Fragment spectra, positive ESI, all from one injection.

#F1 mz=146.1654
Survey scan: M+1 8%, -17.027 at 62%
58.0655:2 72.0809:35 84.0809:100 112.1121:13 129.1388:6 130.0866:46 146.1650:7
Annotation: C7H19N3, seen as [M+H]+; assigned to spermidine, NCCCCNCCCN. Much of the strong signal is not assigned to this ion. Retention time: 33 s. Collision energy 32.

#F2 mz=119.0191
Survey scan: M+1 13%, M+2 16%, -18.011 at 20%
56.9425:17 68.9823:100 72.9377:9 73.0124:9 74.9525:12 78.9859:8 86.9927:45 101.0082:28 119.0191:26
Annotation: Reads as inorganic or metal-containing ion. Retention time: 33 s. Collision energy 32.

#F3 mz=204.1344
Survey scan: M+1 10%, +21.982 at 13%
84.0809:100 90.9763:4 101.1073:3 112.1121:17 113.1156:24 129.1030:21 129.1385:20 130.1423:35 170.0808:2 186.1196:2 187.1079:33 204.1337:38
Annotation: Tentatively lysylglycine, NCCCCC(N)C(=O)NCC(=O)O or a related isomer (C8H17N3O3, [M+H]+). Class: Carboxylic acids and derivatives. Retention time: 34 s. Collision energy 32.
Fragment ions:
204.1337 precursor
187.1079 C8H15N2O3+
129.1385 C7H17N2+
129.1030 C6H13N2O+
112.1121 C7H14N+
84.0809 C5H10N+
Possible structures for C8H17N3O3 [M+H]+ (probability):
lysylglycine, NCCCCC(N)C(=O)NCC(=O)O (64%)
other (36%)

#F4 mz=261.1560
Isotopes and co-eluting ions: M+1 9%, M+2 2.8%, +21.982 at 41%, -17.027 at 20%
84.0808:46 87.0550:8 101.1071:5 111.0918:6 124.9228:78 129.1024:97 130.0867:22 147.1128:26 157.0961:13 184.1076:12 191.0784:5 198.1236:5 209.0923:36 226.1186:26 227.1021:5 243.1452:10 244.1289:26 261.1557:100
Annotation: Tentatively Asparaginyl-Lysine, NCCCCC(NC(=O)C(N)CC(N)=O)C(=O)O or a related isomer (C10H20N4O4, [M+H]+). Class: Carboxylic acids and derivatives. Retention time: 34 s. Collision energy 32.
Fragment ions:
261.1557 precursor
244.1289 C10H18N3O4+
243.1452 C10H19N4O3+
226.1186 C10H16N3O3+
198.1236 C9H16N3O2+
191.0784 C5H11N4O4+
184.1076 C8H14N3O2+
147.1128 C6H15N2O2+
130.0867 C6H12NO2+
129.1024 C6H13N2O+
111.0918 C6H11N2+
101.1071 C5H13N2+
87.0550 C3H7N2O+
84.0808 C5H10N+
Possible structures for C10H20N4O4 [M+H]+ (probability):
Asparaginyl-Lysine, NCCCCC(NC(=O)C(N)CC(N)=O)C(=O)O (60%)
other (40%)

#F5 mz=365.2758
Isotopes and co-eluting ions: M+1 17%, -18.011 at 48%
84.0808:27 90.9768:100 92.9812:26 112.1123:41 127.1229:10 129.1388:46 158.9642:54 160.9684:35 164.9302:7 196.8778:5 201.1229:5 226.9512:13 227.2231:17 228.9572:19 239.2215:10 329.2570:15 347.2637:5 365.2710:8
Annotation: The ion is C16H37N4O5+. This scan alone may not settle the call. Much of the strong signal is not assigned to this ion. Retention time: 35 s. Collision energy 32.

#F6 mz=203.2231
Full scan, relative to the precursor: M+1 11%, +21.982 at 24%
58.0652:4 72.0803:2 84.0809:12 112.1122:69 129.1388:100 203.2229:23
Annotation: Likely formula C10H26N4 ([M+H]+, ion C10H27N4+). Class: Organonitrogen compounds. Retention time: 35 s. Collision energy 32.
Fragment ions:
203.2229 precursor
129.1388 C7H17N2+
84.0809 C5H10N+
58.0652 C3H8N+
Possible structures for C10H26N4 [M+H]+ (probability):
Spermine, NCCCNCCCCNCCCN (30%)
other (70%)

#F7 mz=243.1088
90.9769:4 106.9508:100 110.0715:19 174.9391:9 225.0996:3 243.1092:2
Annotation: The ion is C9H15N4O4+. Much of the strong signal is not assigned to this ion. The spectrum may be mixed. Retention time: 35 s. Collision energy 32.

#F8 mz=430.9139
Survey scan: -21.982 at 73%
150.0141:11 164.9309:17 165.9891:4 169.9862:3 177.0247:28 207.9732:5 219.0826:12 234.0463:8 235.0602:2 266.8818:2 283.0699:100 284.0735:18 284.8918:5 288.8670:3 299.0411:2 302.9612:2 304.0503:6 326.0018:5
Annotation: Reads as inorganic or metal-containing ion. This scan alone may not settle the call. Retention time: 36 s. Collision energy 32.

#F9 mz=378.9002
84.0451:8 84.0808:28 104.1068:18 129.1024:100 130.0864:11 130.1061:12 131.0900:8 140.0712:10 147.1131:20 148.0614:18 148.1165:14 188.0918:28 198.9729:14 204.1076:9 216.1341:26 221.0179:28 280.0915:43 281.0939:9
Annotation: Reads as inorganic or metal-containing ion. This scan alone may not settle the call. Retention time: 38 s. Collision energy 32.

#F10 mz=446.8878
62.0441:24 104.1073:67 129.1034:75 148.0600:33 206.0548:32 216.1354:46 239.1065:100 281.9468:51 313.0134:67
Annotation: Reads as inorganic or metal-containing ion. This scan alone may not settle the call. Retention time: 39 s. Collision energy 32.

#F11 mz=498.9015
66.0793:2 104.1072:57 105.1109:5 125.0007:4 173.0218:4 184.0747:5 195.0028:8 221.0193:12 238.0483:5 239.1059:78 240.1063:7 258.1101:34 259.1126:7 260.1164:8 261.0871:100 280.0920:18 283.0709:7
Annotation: Reads as inorganic or metal-containing ion. This scan alone may not settle the call. Retention time: 39 s. Collision energy 32.

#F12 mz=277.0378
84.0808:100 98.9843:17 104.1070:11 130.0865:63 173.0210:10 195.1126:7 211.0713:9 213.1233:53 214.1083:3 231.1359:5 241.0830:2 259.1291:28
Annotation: No formula scored well. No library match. Retention time: 39 s. Collision energy 32.

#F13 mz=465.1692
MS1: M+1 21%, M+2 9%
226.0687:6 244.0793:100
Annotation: Tentative composition C16H30N2NaO12+. Retention time: 42 s. Collision energy 32.
Fragment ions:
244.0793 C8H15NNaO6+
226.0687 C8H13NNaO5+

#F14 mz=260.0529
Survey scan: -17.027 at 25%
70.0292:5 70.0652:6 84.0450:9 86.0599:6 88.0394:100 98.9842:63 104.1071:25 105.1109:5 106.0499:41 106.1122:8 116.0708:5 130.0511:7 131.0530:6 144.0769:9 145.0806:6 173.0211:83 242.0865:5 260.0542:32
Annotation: Likely glycero-3-phosphoserine, NC(COP(=O)(O)OCC(O)CO)C(=O)O (C6H14NO8P, [M+H]+). Class: Glycerophospholipids. Retention time: 43 s. Collision energy 32.
Fragment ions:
260.0542 precursor
173.0211 C3H10O6P+
116.0708 C5H10NO2+
106.0499 C3H8NO3+
104.1071 C5H14NO+
98.9842 H4O4P+
88.0394 C3H6NO2+
86.0599 C4H8NO+
84.0450 C4H6NO+
70.0652 C4H8N+
70.0292 C3H4NO+
Possible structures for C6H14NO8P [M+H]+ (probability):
glycero-3-phosphoserine, NC(COP(=O)(O)OCC(O)CO)C(=O)O (72%)
NC(COP(=O)(O)OC(CO)CO)C(=O)O (5%)
other (23%)

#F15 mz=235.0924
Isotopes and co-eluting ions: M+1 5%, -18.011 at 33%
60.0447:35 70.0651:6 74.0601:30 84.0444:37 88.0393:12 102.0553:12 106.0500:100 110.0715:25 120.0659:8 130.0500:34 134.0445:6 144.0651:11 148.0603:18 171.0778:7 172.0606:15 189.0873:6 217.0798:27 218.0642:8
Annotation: Tentatively H-glu-ser-oh, NC(CCC(=O)O)C(=O)NC(CO)C(=O)O or a related isomer (C8H14N2O6, [M+H]+). Class: Carboxylic acids and derivatives. Retention time: 44 s. Collision energy 32.
Fragment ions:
189.0873 C7H13N2O4+
172.0606 C7H10NO4+
148.0603 C5H10NO4+
144.0651 C6H10NO3+
134.0445 C4H8NO4+
130.0500 C5H8NO3+
120.0659 C4H10NO3+
106.0500 C3H8NO3+
102.0553 C4H8NO2+
88.0393 C3H6NO2+
84.0444 C4H6NO+
74.0601 C3H8NO+
70.0651 C4H8N+
60.0447 C2H6NO+
Possible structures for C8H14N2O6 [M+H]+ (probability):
H-glu-ser-oh, NC(CCC(=O)O)C(=O)NC(CO)C(=O)O (65%)
NC(CCC(=O)NC(CO)C(=O)O)C(=O)O (3%)
other (32%)

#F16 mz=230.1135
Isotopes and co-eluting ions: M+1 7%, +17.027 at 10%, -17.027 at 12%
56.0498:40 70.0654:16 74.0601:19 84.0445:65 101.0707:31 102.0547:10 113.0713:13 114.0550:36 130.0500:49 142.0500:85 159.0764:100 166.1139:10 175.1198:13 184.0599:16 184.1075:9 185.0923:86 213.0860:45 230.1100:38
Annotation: Tentative composition C9H16N3O4+. Retention time: 44 s. Collision energy 32.
Fragment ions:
185.0923 C8H13N2O3+
184.1075 C8H14N3O2+
184.0599 C8H10NO4+
159.0764 C6H11N2O3+
142.0500 C6H8NO3+
130.0500 C5H8NO3+
114.0550 C5H8NO2+
113.0713 C5H9N2O+
102.0547 C4H8NO2+
101.0707 C4H9N2O+
84.0445 C4H6NO+
74.0601 C3H8NO+
70.0654 C4H8N+
56.0498 C3H6N+

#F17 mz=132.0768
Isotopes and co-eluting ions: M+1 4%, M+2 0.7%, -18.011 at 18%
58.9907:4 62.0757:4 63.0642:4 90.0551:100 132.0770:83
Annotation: Likely formula C4H9N3O2 ([M+H]+, ion C4H10N3O2+). Class: Carboxylic acids and derivatives. Retention time: 45 s. Collision energy 32.
Fragment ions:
132.0770 precursor
90.0551 C3H8NO2+
Possible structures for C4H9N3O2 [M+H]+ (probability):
Creatine, CN(CC(=O)O)C(=N)N (36%)
2-carbamimidamidopropanoic acid, CC(NC(=N)N)C(=O)O (4%)
other (60%)

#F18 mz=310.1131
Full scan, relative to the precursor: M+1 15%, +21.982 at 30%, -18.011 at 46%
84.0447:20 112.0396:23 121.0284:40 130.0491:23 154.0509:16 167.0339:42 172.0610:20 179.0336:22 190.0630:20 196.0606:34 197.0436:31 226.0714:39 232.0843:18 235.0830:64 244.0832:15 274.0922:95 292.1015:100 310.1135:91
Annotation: Likely formula C11H19NO9 ([M+H]+, ion C11H20NO9+). Retention time: 45 s. Collision energy 32.
Fragment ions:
310.1135 precursor
274.0922 C11H16NO7+
226.0714 C10H12NO5+
196.0606 C9H10NO4+
179.0336 C9H7O4+
172.0610 C7H10NO4+
167.0339 C8H7O4+
154.0509 C7H8NO3+
130.0491 C5H8NO3+
121.0284 C7H5O2+
112.0396 C5H6NO2+
84.0447 C4H6NO+
Possible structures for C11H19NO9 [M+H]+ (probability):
O=CC(NC(CCC(=O)O)C(=O)O)C(O)C(O)C(O)CO (8%)
4-amino-6,8,9,10,11-pentahydroxy-5,7-dioxoundecanoic acid, NC(CCC(=O)O)C(=O)C(O)C(=O)C(O)C(O)C(O)CO (5%)
other (87%)

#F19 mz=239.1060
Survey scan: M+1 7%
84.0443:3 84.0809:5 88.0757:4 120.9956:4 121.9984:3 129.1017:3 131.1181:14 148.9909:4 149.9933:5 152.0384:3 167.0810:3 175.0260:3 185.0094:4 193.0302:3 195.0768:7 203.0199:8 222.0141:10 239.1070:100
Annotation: Tentatively 4-(2-Hydroxyethyl)-1-piperazineethanesulfonic acid, O=S(=O)(O)CCN1CCN(CCO)CC1 (C8H18N2O4S, [M+H]+). Retention time: 46 s. Collision energy 32.

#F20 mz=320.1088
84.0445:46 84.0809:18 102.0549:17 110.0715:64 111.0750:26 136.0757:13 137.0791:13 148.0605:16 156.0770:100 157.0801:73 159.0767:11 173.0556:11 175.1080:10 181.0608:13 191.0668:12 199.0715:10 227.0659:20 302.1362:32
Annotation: Tentatively Glutamyl-aspartyl-glycine, NC(CCC(=O)O)C(=O)NC(CC(=O)O)C(=O)NCC(=O)O or a related isomer (C11H17N3O8, [M+H]+). The spectrum may be mixed. Retention time: 47 s. Collision energy 32.
Fragment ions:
227.0659 C9H11N2O5+
199.0715 C8H11N2O4+
191.0668 C6H11N2O5+
181.0608 C8H9N2O3+
175.1080 C7H15N2O3+
173.0556 C6H9N2O4+
159.0767 C6H11N2O3+
156.0770 C6H10N3O2+
148.0605 C5H10NO4+
136.0757 C8H10NO+
110.0715 C5H8N3+
102.0549 C4H8NO2+
84.0809 C5H10N+
84.0445 C4H6NO+
Possible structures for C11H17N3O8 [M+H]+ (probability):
Glutamyl-aspartyl-glycine, NC(CCC(=O)O)C(=O)NC(CC(=O)O)C(=O)NCC(=O)O (38%)
other (62%)

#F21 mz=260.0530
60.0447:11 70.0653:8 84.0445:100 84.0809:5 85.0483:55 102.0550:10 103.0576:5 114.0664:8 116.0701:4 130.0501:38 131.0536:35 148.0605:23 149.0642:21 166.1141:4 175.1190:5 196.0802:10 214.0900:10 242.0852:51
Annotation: Likely glycero-3-phosphoserine, NC(COP(=O)(O)OCC(O)CO)C(=O)O (C6H14NO8P, [M+H]+). Class: Glycerophospholipids. This scan alone may not settle the call. The spectrum may be mixed. Retention time: 47 s. Collision energy 32.
Fragment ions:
148.0605 C5H10NO4+
130.0501 C5H8NO3+
116.0701 C5H10NO2+
102.0550 C4H8NO2+
84.0809 C5H10N+
84.0445 C4H6NO+
70.0653 C4H8N+
60.0447 C2H6NO+
Possible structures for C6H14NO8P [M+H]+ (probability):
glycero-3-phosphoserine, NC(COP(=O)(O)OCC(O)CO)C(=O)O (70%)
NC(COP(=O)(O)OC(CO)CO)C(=O)O (5%)
other (25%)

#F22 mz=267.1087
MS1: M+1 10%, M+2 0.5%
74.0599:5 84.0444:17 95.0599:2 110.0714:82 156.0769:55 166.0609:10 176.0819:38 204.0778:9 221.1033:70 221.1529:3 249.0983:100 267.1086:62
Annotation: Tentatively O=C1CCC(C(=O)NC(Cc2cnc[nH]2)C(=O)O)N1 or a related isomer (C11H14N4O4, [M+H]+). Class: Carboxylic acids and derivatives. Retention time: 47 s. Collision energy 32.
Fragment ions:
267.1086 precursor
249.0983 C11H13N4O3+
221.1033 C10H13N4O2+
204.0778 C10H10N3O2+
176.0819 C9H10N3O+
166.0609 C7H8N3O2+
156.0769 C6H10N3O2+
110.0714 C5H8N3+
84.0444 C4H6NO+
74.0599 C3H8NO+
Possible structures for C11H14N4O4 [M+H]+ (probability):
O=C1CCC(C(=O)NC(Cc2cnc[nH]2)C(=O)O)N1 (61%)
other (39%)

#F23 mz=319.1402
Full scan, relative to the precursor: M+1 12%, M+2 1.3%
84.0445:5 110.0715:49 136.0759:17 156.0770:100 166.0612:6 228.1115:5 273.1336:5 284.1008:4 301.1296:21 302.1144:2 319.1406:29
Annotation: Likely YH dipeptide, NC(Cc1ccc(O)cc1)C(=O)NC(Cc1cnc[nH]1)C(=O)O or a close isomer (C15H18N4O4, [M+H]+). Class: Carboxylic acids and derivatives. Retention time: 47 s. Collision energy 32.
Fragment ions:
319.1406 precursor
301.1296 C15H17N4O3+
166.0612 C7H8N3O2+
156.0770 C6H10N3O2+
136.0759 C8H10NO+
110.0715 C5H8N3+
84.0445 C4H6NO+
Possible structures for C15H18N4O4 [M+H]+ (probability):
YH dipeptide, NC(Cc1ccc(O)cc1)C(=O)NC(Cc1cnc[nH]1)C(=O)O (75%)
other (25%)

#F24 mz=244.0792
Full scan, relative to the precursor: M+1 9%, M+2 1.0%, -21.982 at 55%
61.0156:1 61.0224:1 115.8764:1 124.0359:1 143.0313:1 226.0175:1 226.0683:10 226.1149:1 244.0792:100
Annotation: Tentatively N-Acetyl-D-Mannosamine, CC(=O)NC(C=O)C(O)C(O)C(O)CO (C8H15NO6, [M+Na]+). Class: Organooxygen compounds. Retention time: 48 s. Collision energy 32.
Fragment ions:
244.0792 precursor
226.0683 C8H13NNaO5+
143.0313 C4H8NaO4+
Possible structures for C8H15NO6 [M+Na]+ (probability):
N-Acetyl-D-Mannosamine, CC(=O)NC(C=O)C(O)C(O)C(O)CO (68%)
N-acetylglucosamine, CC(=O)NC1C(O)OC(CO)C(O)C1O (7%)
other (25%)

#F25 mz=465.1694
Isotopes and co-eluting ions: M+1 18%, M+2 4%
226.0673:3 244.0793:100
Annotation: Tentatively N-Acetyl-D-Mannosamine, CC(=O)NC(C=O)C(O)C(O)C(O)CO (C8H15NO6, [2M+Na]+). Class: Organooxygen compounds. This ion alone may not settle the call. Retention time: 50 s. Collision energy 32.
Fragment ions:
244.0793 C8H15NNaO6+

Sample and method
Sample origin: Homo sapiens
Instrument: Thermo Q Exactive HF-X Orbitrap
Preparation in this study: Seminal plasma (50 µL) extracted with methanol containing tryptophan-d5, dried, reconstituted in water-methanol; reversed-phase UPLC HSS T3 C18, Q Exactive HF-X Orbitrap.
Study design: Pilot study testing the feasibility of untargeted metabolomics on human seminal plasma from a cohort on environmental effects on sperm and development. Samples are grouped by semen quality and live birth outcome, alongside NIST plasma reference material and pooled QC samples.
Birth outcome: Live birth
Material: seminal plasma
Clinical group: low semen quality
Sample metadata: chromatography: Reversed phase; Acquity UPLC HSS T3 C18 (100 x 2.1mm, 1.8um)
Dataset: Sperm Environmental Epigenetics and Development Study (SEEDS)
